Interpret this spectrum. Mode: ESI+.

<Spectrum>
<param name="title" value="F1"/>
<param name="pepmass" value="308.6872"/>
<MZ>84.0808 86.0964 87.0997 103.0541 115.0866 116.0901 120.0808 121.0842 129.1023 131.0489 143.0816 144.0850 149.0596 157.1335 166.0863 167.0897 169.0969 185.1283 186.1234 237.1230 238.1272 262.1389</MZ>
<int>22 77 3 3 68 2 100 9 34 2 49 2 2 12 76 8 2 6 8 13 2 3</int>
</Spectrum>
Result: Low-mass fragments fit 86.0964 C5H12N+, 84.0808 C5H10N+. Often a marker: 86.0964 (leucine or isoleucine immonium), 84.0808 (lysine or pipecolate immonium); isomers are possible. Eluted at 3.4 min.

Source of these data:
Organism or sample type: Homo sapiens
Mass spectrometer: Q Exactive
Treatment: after Trikafta
Clinical group: cystic fibrosis
Data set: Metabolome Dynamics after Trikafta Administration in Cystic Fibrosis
